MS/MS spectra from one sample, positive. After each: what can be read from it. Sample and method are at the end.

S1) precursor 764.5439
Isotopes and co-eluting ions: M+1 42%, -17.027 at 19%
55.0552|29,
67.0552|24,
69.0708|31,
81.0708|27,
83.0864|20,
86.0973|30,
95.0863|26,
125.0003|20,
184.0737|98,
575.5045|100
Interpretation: Ion formula probably C40H79NO10P+. Elutes at 275 s. Collision energy 40.
Annotated peaks: 55.0552: C4H7+ | 67.0552: C5H7+ | 69.0708: C5H9+ | 81.0708: C6H9+ | 83.0864: C6H11+ | 95.0863: C7H11+ | 125.0003: C2H6O4P+ | 184.0737: C5H15NO4P+

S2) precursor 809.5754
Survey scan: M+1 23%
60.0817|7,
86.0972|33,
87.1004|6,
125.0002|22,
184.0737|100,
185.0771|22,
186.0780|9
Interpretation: [M+H]+ of C42H82NO11P; a weak lead is CCCCCCCCCCCCCCCC(=O)OCC(COP(=O)([O-])OCC[N+](C)(C)C)OC(=O)CCCCCCCC1OOC(CCCCCCCC)O1 or something close to it. The selected precursor is its M+1 isotope peak. Elutes at 283 s. Collision energy 40.

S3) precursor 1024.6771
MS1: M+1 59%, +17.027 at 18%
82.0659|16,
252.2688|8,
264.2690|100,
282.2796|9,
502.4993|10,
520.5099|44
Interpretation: Composition C52H98NO18+; not identified further. Elutes at 284 s. Collision energy 40.

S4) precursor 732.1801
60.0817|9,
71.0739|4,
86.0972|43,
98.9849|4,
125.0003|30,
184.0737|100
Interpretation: Small ions: 86.0972 C5H12N+. Formula candidates: C24H39NNaO23+ (score 0.16, explains 84%). The spectrum may be mixed. Elutes at 301 s. Collision energy 40.

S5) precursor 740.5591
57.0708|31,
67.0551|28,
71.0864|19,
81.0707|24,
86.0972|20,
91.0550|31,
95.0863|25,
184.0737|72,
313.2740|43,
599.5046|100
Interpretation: Ion formula probably C42H79NO7P+. The spectrum may be mixed. Elutes at 312 s. Collision energy 40.
Annotated peaks: 57.0708: C4H9+ | 67.0551: C5H7+ | 71.0864: C5H11+ | 81.0707: C6H9+ | 86.0972: C5H12N+ | 91.0550: C7H7+ | 95.0863: C7H11+ | 184.0737: C5H15NO4P+

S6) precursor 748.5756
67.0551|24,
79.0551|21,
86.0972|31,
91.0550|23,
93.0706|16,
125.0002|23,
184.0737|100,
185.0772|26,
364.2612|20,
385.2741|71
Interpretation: Small ions: 93.0706 C7H9+, 91.0550 C7H7+, 86.0972 C5H12N+, 79.0551 C6H7+, 67.0551 C5H7+. The spectrum may be mixed. Elutes at 324 s. Collision energy 40.

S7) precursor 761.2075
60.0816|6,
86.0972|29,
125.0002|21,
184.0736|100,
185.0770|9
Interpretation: Small ions: 86.0972 C5H12N+, 60.0816 C3H10N+. The spectrum may be mixed. Elutes at 340 s. Collision energy 40.

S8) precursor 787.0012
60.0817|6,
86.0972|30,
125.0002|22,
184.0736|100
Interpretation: Small ions: 86.0972 C5H12N+, 60.0817 C3H10N+. Elutes at 344 s. Collision energy 40.

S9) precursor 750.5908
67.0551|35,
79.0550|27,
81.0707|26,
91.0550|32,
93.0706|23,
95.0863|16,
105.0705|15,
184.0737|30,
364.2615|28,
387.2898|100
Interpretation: Small ions: 105.0705 C8H9+, 95.0863 C7H11+, 93.0706 C7H9+, 91.0550 C7H7+, 81.0707 C6H9+, 79.0550 C6H7+, 67.0551 C5H7+. The spectrum may be mixed. Elutes at 347 s. Collision energy 40.

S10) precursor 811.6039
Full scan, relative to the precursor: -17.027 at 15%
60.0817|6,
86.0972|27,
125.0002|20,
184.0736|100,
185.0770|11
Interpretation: Probably PC 38:4, C46H84NO8P, as [M+H]+. The selected precursor is its M+1 isotope peak. Elutes at 348 s. Collision energy 40.

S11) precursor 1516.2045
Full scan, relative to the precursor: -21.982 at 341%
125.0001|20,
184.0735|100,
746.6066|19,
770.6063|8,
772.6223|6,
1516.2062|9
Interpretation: Ion formula probably C86H169N2O14P2+. Elutes at 363 s. Collision energy 40.
Annotated peaks: 125.0001: C2H6O4P+ | 184.0735: C9H12O4+• | 1516.2062: C86H169N2O14P2+ precursor

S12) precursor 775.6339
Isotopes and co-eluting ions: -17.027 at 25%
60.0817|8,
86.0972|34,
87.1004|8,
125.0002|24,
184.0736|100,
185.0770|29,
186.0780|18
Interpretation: Probably SM 38:1;O3, C43H88N2O7P, as [M]+. Elutes at 364 s. Collision energy 40.
Annotated peaks: 60.0817: C3H10N+ | 86.0972: C5H12N+ | 125.0002: C2H6O4P+ | 184.0736: C5H15NO4P+

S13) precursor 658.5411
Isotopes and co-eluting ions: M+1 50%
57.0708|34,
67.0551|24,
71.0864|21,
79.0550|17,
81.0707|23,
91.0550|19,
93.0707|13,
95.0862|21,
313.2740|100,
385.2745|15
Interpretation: Composition C41H72NO5+; not identified further. Elutes at 370 s. Collision energy 40.
Annotated peaks: 57.0708: C4H9+ | 67.0551: C5H7+ | 71.0864: C5H11+ | 79.0550: C6H7+ | 81.0707: C6H9+ | 91.0550: C7H7+ | 93.0707: C7H9+ | 95.0862: C7H11+

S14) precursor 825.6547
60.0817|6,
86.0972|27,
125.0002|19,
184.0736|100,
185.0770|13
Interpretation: Probably PC O-40:4, C48H90NO7P, as [M+H]+. The selected precursor is its M+1 isotope peak. Elutes at 382 s. Collision energy 40.

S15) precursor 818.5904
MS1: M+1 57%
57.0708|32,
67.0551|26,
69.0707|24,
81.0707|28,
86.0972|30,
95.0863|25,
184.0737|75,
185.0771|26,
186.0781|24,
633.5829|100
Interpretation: Composition C44H85NO10P+; not identified further. Class: Glycerophospholipids. Elutes at 385 s. Collision energy 40.
Annotated peaks: 57.0708: C4H9+ | 67.0551: C5H7+ | 69.0707: C5H9+ | 81.0707: C6H9+ | 86.0972: C5H12N+ | 95.0863: C7H11+ | 184.0737: C5H15NO4P+

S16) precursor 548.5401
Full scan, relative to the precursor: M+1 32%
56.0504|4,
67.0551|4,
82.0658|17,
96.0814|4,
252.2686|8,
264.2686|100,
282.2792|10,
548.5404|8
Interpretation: Composition C36H70NO2+; not identified further. Elutes at 387 s. Collision energy 40.

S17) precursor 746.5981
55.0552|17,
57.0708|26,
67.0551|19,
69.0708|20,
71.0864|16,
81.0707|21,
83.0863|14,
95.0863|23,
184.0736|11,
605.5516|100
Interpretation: Small ions: 95.0863 C7H11+, 83.0863 C6H11+, 81.0707 C6H9+, 71.0864 C5H11+, 69.0708 C5H9+, 67.0551 C5H7+. The spectrum may be mixed. Elutes at 389 s. Collision energy 40.

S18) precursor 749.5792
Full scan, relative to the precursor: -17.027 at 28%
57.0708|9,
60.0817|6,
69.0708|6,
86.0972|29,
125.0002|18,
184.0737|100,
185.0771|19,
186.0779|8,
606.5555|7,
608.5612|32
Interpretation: Small ions: 86.0972 C5H12N+, 69.0708 C5H9+, 60.0817 C3H10N+. Elutes at 393 s. Collision energy 40.

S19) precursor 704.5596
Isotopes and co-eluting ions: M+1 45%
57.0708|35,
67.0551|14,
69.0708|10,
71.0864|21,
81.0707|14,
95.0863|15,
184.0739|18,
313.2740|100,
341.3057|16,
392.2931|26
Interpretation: Composition C39H79NO7P+; not identified further. Elutes at 405 s. Collision energy 40.

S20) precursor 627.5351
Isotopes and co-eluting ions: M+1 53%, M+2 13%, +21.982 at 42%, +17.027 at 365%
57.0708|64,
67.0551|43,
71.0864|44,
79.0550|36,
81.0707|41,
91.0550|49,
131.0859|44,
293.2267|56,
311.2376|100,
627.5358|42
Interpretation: Composition C41H71O4+; not identified further. Elutes at 408 s. Collision energy 40.
Annotated peaks: 57.0708: C4H9+ | 67.0551: C5H7+ | 71.0864: C5H11+ | 79.0550: C6H7+ | 81.0707: C6H9+ | 91.0550: C7H7+ | 131.0859: C10H11+ | 627.5358: C41H71O4+ precursor

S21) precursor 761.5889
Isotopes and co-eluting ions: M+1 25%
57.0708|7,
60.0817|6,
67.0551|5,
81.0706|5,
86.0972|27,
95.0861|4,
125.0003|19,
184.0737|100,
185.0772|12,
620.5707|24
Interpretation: Composition C42H83NO8P+; not identified further. The selected precursor is its M+1 isotope peak. Elutes at 409 s. Collision energy 40.

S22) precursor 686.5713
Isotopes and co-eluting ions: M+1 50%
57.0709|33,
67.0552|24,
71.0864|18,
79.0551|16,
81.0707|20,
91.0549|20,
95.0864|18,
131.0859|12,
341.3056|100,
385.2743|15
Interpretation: Composition C43H76NO5+; not identified further. Elutes at 410 s. Collision energy 40.
Annotated peaks: 57.0709: C4H9+ | 67.0552: C5H7+ | 71.0864: C5H11+ | 79.0551: C6H7+ | 81.0707: C6H9+ | 91.0549: C7H7+ | 95.0864: C7H11+ | 131.0859: C10H11+

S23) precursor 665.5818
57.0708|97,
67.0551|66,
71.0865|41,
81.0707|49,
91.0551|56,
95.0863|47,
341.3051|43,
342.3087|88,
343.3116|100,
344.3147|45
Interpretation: Small ions: 95.0863 C7H11+, 91.0551 C7H7+, 81.0707 C6H9+, 71.0865 C5H11+, 67.0551 C5H7+. Elutes at 423 s. Collision energy 40.

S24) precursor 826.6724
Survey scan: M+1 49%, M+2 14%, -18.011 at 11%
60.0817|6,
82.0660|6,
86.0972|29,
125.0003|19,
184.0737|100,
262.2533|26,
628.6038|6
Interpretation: Small ions: 86.0972 C5H12N+, 82.0660 C5H8N+. Elutes at 424 s. Collision energy 40.

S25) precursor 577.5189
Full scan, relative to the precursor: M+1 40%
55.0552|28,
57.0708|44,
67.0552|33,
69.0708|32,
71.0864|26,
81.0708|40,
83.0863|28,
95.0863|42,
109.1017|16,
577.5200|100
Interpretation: Ion formula probably C37H69O4+. Elutes at 425 s. Collision energy 40.
Annotated peaks: 55.0552: C4H7+ | 57.0708: C4H9+ | 67.0552: C5H7+ | 69.0708: C5H9+ | 71.0864: C5H11+ | 81.0708: C6H9+ | 83.0863: C6H11+ | 95.0863: C7H11+ | 109.1017: C8H13+ | 577.5200: C37H69O4+ precursor

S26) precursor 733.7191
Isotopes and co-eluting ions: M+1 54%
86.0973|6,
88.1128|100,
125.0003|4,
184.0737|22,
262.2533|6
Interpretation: Small ions: 88.1128 C5H14N+, 86.0973 C5H12N+. Formula candidates: C47H93N2O3+ (score 0.45, explains 49%). Elutes at 434 s. Collision energy 40.

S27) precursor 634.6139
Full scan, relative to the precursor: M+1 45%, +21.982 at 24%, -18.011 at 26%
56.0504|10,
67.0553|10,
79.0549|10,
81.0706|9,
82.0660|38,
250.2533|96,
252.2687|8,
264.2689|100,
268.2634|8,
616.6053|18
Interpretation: Composition C41H80NO3+; not identified further. Elutes at 445 s. Collision energy 40.

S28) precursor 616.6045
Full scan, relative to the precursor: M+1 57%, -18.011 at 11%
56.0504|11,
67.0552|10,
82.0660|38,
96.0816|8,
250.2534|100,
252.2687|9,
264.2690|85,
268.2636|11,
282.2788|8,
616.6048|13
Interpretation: Composition C41H78NO2+; not identified further. Elutes at 448 s. Collision energy 40.

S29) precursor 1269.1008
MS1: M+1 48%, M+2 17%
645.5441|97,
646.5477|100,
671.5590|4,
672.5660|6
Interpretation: Ion formula probably C78H148NaO10+. The selected precursor is its M+1 isotope peak. Elutes at 462 s. Collision energy 40.

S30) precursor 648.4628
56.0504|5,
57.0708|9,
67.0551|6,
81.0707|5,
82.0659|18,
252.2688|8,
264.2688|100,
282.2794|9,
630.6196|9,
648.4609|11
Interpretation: Composition C42H64O3P+; not identified further. The selected precursor is its M+1 isotope peak. The spectrum may be mixed. Elutes at 463 s. Collision energy 40.

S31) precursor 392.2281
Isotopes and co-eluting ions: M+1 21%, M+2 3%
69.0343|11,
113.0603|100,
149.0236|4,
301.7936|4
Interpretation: Tentatively C=C(C)C(=O)OCCOCCOCCOCCOCCOC(=O)C(=C)C (C18H30O8, [M+NH4]+). Elutes at 480 s. Collision energy 40.
Annotated peaks: 69.0343: C4H5O+ | 113.0603: C6H9O2+ | 149.0236: C8H5O3+
Chance of each structure for C18H30O8 [M+NH4]+: C=C(C)C(=O)OCCOCCOCCOCCOCCOC(=O)C(=C)C: 0.68 | something else: 0.32

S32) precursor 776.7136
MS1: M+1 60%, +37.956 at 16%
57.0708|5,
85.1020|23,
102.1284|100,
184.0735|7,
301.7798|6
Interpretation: Small ions: 102.1284 C6H16N+, 85.1020 C6H13+. Elutes at 482 s. Collision energy 40.

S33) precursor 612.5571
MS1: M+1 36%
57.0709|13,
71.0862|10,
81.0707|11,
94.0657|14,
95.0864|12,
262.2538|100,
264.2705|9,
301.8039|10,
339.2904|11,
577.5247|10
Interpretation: Ion formula probably C37H74NO5+. Elutes at 482 s. Collision energy 40.
Annotated peaks: 57.0709: C4H9+ | 71.0862: C5H11+ | 81.0707: C6H9+ | 95.0864: C7H11+ | 262.2538: C18H32N+ | 264.2705: C18H34N+

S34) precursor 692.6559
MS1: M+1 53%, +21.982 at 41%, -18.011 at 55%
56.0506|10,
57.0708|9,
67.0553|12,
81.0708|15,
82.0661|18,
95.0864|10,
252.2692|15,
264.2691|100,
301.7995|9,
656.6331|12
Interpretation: Ion formula probably C44H86NO4+. Elutes at 487 s. Collision energy 40.

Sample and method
Source: Homo sapiens; Rickettsia parkeri
Acquired on: Thermo Q Exactive HF hybrid Orbitrap
Study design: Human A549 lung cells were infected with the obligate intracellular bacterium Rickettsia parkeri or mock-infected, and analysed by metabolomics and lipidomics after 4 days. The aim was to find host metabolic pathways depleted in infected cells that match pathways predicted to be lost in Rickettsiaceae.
Material: A549 cells
Time: 4 days
Strain: A549
Treatment: Rickettsia parkeri infection
Dataset: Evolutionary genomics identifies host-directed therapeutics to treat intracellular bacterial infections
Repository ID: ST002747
